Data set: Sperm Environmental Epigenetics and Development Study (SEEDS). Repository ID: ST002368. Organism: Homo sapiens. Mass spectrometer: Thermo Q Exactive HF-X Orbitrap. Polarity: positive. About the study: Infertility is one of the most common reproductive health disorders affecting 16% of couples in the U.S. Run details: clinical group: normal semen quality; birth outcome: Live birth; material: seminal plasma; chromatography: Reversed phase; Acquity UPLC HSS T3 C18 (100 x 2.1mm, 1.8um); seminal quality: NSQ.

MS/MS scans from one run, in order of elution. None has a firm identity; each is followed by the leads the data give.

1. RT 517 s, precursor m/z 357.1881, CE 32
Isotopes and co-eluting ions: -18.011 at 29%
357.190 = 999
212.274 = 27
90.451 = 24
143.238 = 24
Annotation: Ion formula probably C16H30NaO7+. A better scan would help confirm this.

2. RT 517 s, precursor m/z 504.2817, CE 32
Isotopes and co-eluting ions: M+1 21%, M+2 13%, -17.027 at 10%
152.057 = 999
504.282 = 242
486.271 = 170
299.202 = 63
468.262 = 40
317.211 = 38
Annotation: Ion C25H38N5O6+, likely [M+H]+ of C25H37N5O6; structure open.
Candidates for C25H37N5O6 [M+H]+, with the chance of each: O=C(CCCCCCC1C(=O)CC(O)C1C=CC(O)CCCCCO)Nc1nc2[nH]cnc2c(=O)[nH]1 (in silico), p=0.14; not listed, p=0.86
Assigned peaks: m/z 152.057 C5H6N5O+; m/z 299.202 C20H27O2+; m/z 486.271 C25H36N5O5+; m/z 504.282 C25H38N5O6+ precursor

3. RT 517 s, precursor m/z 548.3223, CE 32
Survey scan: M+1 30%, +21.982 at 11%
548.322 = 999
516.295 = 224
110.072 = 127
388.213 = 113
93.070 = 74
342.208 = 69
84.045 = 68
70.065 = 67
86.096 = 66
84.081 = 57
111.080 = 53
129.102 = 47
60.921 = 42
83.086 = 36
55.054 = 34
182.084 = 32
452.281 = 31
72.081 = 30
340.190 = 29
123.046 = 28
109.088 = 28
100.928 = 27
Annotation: Ion formula probably C30H46NO8+. A better scan would help confirm this.
Assigned peaks: m/z 55.054 C4H7+; m/z 70.065 C4H8N+; m/z 72.081 C4H10N+; m/z 83.086 C6H11+; m/z 84.045 C4H6NO+; m/z 84.081 C5H10N+; m/z 86.096 C5H12N+; m/z 93.070 C7H9+; m/z 111.080 C7H11O+; m/z 340.190 C21H26NO3+; m/z 342.208 C21H28NO3+; m/z 388.213 C22H30NO5+; m/z 452.281 C28H38NO4+; m/z 516.295 C29H42NO7+; m/z 548.322 C30H46NO8+ precursor

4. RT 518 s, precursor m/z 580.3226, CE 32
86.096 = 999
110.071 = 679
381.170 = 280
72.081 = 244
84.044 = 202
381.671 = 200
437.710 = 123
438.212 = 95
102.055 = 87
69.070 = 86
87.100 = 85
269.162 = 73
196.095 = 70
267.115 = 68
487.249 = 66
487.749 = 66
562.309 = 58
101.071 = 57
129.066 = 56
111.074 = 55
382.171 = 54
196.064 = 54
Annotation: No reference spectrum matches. Formula: undetermined. Fragments with one fitting formula: 129.066 C5H9N2O2+, 110.071 C5H8N3+, 102.055 C4H8NO2+, 101.071 C4H9N2O+, 86.096 C5H12N+, 84.044 C4H6NO+, 72.081 C4H10N+, 69.070 C5H9+. Commonly read as 110.071 (histidine immonium), 86.096 (leucine or isoleucine immonium), 84.044 (glutamate or glutamine fragment), though other structures fit. The spectrum may be mixed.

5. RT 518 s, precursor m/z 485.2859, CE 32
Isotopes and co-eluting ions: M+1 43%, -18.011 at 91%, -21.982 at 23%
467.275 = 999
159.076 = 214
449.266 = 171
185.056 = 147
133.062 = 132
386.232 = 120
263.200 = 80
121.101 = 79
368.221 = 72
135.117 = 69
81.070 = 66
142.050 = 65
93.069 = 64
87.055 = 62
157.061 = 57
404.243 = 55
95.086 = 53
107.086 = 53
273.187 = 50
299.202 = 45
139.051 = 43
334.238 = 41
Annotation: Ion C24H41N2O8+, likely [M+H]+ of C24H40N2O8; structure open.
Assigned peaks: m/z 81.070 C6H9+; m/z 87.055 C3H7N2O+; m/z 93.069 C7H9+; m/z 95.086 C7H11+; m/z 107.086 C8H11+; m/z 121.101 C9H13+; m/z 133.062 C4H9N2O3+; m/z 135.117 C10H15+; m/z 142.050 C6H8NO3+; m/z 157.061 C6H9N2O3+; m/z 159.076 C6H11N2O3+; m/z 185.056 C7H9N2O4+; m/z 263.200 C17H27O2+; m/z 334.238 C20H32NO3+; m/z 368.221 C23H30NO3+; m/z 386.232 C23H32NO4+; m/z 404.243 C23H34NO5+; m/z 449.266 C24H37N2O6+; m/z 467.275 C24H39N2O7+

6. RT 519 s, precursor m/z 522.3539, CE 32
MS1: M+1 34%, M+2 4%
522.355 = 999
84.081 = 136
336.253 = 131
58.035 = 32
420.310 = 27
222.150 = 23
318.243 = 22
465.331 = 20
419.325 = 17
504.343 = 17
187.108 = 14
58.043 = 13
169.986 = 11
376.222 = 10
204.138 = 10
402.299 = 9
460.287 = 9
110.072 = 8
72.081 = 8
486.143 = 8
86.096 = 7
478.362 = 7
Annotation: Ion formula probably C28H48N3O6+. A better scan would help confirm this.
Assigned peaks: m/z 72.081 C4H10N+; m/z 84.081 C5H10N+; m/z 86.096 C5H12N+; m/z 110.072 C5H8N3+; m/z 187.108 C8H15N2O3+; m/z 204.138 C13H18NO+; m/z 222.150 C13H20NO2+; m/z 318.243 C20H32NO2+; m/z 336.253 C20H34NO3+; m/z 376.222 C20H30N3O4+; m/z 420.310 C25H42NO4+; m/z 504.343 C28H46N3O5+; m/z 522.355 C28H48N3O6+ precursor

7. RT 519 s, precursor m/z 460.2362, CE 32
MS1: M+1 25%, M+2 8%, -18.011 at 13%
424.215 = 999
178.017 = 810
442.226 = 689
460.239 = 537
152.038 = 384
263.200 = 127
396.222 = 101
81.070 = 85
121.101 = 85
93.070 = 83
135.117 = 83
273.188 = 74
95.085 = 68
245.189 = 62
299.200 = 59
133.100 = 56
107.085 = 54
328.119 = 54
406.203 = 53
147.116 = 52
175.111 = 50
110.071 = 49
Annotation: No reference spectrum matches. Formula candidates: C22H38NO7S+ (81% of fragment height). Top candidate: [M+H]+ of C22H37NO7S. Under C22H38NO7S+: main product ions: 442.226 C22H36NO6S+, 424.215 C22H34NO5S+, 396.222 C21H34NO4S+, 299.200 C20H27O2+, 273.188 C15H29O2S+, 263.200 C17H27O2+, 178.017 C5H8NO4S+, 175.111 C12H15O+, 152.038 C4H10NO3S+, 147.116 C11H15+, 135.117 C10H15+, 121.101 C9H13+, 107.085 C8H11+, 95.085 C7H11+, 93.070 C7H9+, 81.070 C6H9+. Precursor loses H2O to 442.226, 2 H2O to 424.215.

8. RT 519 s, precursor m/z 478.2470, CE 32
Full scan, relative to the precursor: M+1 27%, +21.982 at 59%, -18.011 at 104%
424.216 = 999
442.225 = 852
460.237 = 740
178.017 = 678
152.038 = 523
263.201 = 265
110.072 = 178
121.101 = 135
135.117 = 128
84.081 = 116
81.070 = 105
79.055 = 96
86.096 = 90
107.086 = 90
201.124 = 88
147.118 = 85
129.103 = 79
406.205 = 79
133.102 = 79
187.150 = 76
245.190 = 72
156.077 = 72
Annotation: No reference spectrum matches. Formula: undetermined. Precursor loses H2O to 460.237, 2 H2O to 442.225, 3 H2O to 424.216. Fragments with one fitting formula: 156.077 C6H10N3O2+, 135.117 C10H15+, 133.102 C10H13+, 129.103 C6H13N2O+, 121.101 C9H13+, 107.086 C8H11+, 86.096 C5H12N+, 84.081 C5H10N+, 81.070 C6H9+, 79.055 C6H7+.

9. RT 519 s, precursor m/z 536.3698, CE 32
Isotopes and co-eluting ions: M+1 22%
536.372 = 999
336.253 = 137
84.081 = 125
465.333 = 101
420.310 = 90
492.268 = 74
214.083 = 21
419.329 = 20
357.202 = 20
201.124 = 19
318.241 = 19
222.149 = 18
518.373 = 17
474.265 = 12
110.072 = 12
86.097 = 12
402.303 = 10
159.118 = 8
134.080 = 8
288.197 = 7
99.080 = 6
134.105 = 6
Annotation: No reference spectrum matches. Formula candidates: C29H50N3O6+ (79% of fragment height). Top candidate: [M+H]+ of C29H49N3O6. Under C29H50N3O6+: fragment formulas: 465.333 C26H45N2O5+, 420.310 C25H42NO4+, 357.202 C17H29N2O6+, 336.253 C20H34NO3+, 288.197 C18H26NO2+, 222.149 C13H20NO2+, 214.083 C8H12N3O4+, 201.124 C9H17N2O3+, 159.118 C12H15+, 134.080 C5H12NO3+, 110.072 C5H8N3+, 99.080 C6H11O+, 86.097 C5H12N+, 84.081 C5H10N+.

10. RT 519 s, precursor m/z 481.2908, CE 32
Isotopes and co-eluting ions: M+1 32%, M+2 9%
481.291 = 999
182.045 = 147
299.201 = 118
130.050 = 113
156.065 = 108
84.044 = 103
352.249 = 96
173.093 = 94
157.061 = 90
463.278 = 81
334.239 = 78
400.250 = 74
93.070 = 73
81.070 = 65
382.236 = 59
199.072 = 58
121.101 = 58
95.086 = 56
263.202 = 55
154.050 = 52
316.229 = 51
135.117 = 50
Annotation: Ion formula probably C25H41N2O7+.
Assigned peaks: m/z 81.070 C6H9+; m/z 84.044 C4H6NO+; m/z 93.070 C7H9+; m/z 95.086 C7H11+; m/z 121.101 C9H13+; m/z 130.050 C5H8NO3+; m/z 135.117 C10H15+; m/z 154.050 C7H8NO3+; m/z 156.065 C7H10NO3+; m/z 157.061 C6H9N2O3+; m/z 173.093 C7H13N2O3+; m/z 182.045 C8H8NO4+; m/z 199.072 C8H11N2O4+; m/z 299.201 C20H27O2+; m/z 334.239 C20H32NO3+; m/z 352.249 C20H34NO4+; m/z 382.236 C24H32NO3+; m/z 481.291 C25H41N2O7+ precursor

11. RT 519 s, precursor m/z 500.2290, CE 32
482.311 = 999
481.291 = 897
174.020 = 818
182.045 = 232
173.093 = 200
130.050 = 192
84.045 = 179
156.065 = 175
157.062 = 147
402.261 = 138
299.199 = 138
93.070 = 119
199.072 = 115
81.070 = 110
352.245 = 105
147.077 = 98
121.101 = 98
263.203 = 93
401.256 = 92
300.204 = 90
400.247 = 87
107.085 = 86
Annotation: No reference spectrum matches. Formula: undetermined. Fragments with one fitting formula: 173.093 C7H13N2O3+, 147.077 C5H11N2O3+, 130.050 C5H8NO3+, 121.101 C9H13+, 107.085 C8H11+, 93.070 C7H9+, 84.045 C4H6NO+, 81.070 C6H9+. Commonly read as 84.045 (glutamate or glutamine fragment), though other structures fit. The spectrum may be mixed.

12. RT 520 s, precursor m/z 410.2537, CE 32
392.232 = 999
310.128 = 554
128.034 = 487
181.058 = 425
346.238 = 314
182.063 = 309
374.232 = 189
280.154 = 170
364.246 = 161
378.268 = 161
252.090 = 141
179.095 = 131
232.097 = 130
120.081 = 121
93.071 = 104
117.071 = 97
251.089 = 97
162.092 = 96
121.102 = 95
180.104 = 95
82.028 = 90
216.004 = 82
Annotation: Ion formula C22H36NO6+; adduct and structure open. A better scan would help confirm this. The spectrum may be mixed.
Assigned peaks: m/z 82.028 C4H4NO+; m/z 93.071 C7H9+; m/z 120.081 C8H10N+; m/z 121.102 C9H13+; m/z 128.034 C5H6NO3+; m/z 162.092 C10H12NO+; m/z 179.095 C10H13NO2+•; m/z 280.154 C15H22NO4+; m/z 310.128 C15H20NO6+; m/z 346.238 C21H32NO3+; m/z 374.232 C22H32NO4+

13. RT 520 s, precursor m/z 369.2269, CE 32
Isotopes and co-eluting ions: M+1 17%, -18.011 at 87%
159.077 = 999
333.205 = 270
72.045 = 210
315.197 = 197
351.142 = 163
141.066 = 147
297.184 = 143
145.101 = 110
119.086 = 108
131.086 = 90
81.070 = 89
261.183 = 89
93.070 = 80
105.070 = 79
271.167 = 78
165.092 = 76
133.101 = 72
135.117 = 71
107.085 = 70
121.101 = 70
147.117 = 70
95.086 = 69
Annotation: Ion C20H33O6+, likely [M+H]+ of C20H32O6; structure open. Much of the strong signal is not assigned to this ion.

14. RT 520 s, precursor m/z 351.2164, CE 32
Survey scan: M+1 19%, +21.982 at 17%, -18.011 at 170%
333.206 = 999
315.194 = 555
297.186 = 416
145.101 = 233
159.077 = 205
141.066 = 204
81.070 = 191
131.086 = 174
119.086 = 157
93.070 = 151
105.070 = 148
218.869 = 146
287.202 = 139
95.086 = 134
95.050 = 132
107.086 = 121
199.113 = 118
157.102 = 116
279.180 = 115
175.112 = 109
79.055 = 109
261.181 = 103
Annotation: Ion C20H31O5+, likely [M+H]+ of C20H30O5; structure open.
Assigned peaks: m/z 79.055 C6H7+; m/z 81.070 C6H9+; m/z 93.070 C7H9+; m/z 95.050 C6H7O+; m/z 95.086 C7H11+; m/z 105.070 C8H9+; m/z 107.086 C8H11+; m/z 119.086 C9H11+; m/z 131.086 C10H11+; m/z 145.101 C11H13+; m/z 157.102 C12H13+; m/z 175.112 C12H15O+; m/z 297.186 C20H25O2+; m/z 333.206 C20H29O4+

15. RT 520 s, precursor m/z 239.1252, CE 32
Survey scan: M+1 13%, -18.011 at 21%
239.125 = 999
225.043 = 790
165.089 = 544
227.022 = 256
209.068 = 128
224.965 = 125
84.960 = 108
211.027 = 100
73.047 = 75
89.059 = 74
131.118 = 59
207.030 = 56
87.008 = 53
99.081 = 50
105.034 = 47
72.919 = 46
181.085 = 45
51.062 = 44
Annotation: Reads as siloxane background ion.

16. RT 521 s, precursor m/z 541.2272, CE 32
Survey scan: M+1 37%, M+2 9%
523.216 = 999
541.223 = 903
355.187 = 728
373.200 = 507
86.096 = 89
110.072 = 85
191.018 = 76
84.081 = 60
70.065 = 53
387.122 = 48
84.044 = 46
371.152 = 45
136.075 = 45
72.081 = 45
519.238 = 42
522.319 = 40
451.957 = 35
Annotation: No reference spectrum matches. Formula: undetermined. Precursor loses H2O to 523.216. Fragments with one fitting formula: 86.096 C5H12N+, 84.081 C5H10N+, 70.065 C4H8N+.

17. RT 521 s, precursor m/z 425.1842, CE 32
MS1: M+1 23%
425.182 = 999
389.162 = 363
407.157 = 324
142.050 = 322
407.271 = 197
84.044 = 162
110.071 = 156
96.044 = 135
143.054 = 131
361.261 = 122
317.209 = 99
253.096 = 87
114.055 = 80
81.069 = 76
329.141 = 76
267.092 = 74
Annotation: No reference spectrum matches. Formula: undetermined. Fragments with one fitting formula: 142.050 C6H8NO3+, 114.055 C5H8NO2+, 110.071 C5H8N3+, 84.044 C4H6NO+, 81.069 C6H9+. Commonly read as 110.071 (histidine immonium), 84.044 (glutamate or glutamine fragment), though other structures fit.

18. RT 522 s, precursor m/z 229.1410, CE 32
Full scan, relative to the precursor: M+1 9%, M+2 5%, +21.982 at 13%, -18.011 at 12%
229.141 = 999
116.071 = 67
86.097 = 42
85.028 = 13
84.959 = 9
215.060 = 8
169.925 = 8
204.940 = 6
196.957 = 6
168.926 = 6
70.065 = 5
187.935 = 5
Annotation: Reads as inorganic or metal-containing ion. A better scan would help confirm this.

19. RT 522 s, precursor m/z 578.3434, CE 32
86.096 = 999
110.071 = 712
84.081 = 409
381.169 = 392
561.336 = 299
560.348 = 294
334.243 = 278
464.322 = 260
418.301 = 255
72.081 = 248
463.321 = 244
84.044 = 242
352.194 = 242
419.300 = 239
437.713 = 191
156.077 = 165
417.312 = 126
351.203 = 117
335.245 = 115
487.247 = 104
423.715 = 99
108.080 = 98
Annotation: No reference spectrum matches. Formula: undetermined. Fragments with one fitting formula: 156.077 C6H10N3O2+, 110.071 C5H8N3+, 86.096 C5H12N+, 84.081 C5H10N+, 84.044 C4H6NO+, 72.081 C4H10N+. Commonly read as 110.071 (histidine immonium), 86.096 (leucine or isoleucine immonium), 84.081 (lysine or pipecolate immonium), though other structures fit. The spectrum may be mixed.

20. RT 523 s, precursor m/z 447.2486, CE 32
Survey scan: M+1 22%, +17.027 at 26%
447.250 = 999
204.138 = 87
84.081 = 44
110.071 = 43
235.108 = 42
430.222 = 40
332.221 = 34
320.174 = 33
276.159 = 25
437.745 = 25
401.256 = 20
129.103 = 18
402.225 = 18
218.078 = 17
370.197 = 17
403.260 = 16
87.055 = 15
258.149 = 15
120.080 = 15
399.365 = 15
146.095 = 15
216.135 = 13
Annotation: Ion formula probably C24H35N2O6+. A better scan would help confirm this.
Assigned peaks: m/z 84.081 C5H10N+; m/z 87.055 C3H7N2O+; m/z 120.080 C8H10N+; m/z 129.103 C6H13N2O+; m/z 204.138 C13H18NO+; m/z 235.108 C12H15N2O3+; m/z 258.149 C16H20NO2+; m/z 276.159 C16H22NO3+; m/z 320.174 C17H24N2O4+•; m/z 403.260 C23H35N2O4+; m/z 430.222 C24H32NO6+; m/z 447.250 C24H35N2O6+ precursor

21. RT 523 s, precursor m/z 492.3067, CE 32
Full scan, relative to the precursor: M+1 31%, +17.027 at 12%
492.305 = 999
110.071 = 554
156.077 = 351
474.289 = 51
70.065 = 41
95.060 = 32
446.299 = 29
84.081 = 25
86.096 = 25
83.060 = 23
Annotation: Ion C26H42N3O6+, likely [M+H]+ of C26H41N3O6; structure open.
Candidates for C26H41N3O6 [M+H]+, with the chance of each: CCCCCC(O)C=CC1C(O)CC(=O)C1CCCCCCC(=O)NC(Cc1cnc[nH]1)C(=O)O (in silico), p=0.17; not listed, p=0.83
Assigned peaks: m/z 70.065 C4H8N+; m/z 83.060 C4H7N2+; m/z 84.081 C5H10N+; m/z 86.096 C5H12N+; m/z 95.060 C5H7N2+; m/z 110.071 C5H8N3+; m/z 156.077 C6H10N3O2+; m/z 492.305 C26H42N3O6+ precursor

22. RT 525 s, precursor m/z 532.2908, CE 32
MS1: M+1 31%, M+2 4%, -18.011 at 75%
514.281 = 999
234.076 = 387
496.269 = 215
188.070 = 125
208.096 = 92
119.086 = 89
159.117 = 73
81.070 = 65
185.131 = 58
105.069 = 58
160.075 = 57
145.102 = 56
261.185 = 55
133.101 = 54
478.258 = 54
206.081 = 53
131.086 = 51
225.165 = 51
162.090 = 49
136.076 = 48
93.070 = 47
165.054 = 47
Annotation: Ion formula probably C29H42NO8+.
Assigned peaks: m/z 81.070 C6H9+; m/z 93.070 C7H9+; m/z 105.069 C8H9+; m/z 119.086 C9H11+; m/z 131.086 C10H11+; m/z 133.101 C10H13+; m/z 136.076 C8H10NO+; m/z 145.102 C11H13+; m/z 159.117 C12H15+; m/z 160.075 C10H10NO+; m/z 165.054 C9H9O3+; m/z 188.070 C11H10NO2+; m/z 206.081 C11H12NO3+; m/z 208.096 C11H14NO3+; m/z 225.165 C17H21+; m/z 234.076 C12H12NO4+; m/z 261.185 C17H25O2+; m/z 478.258 C29H36NO5+; m/z 496.269 C29H38NO6+; m/z 514.281 C29H40NO7+
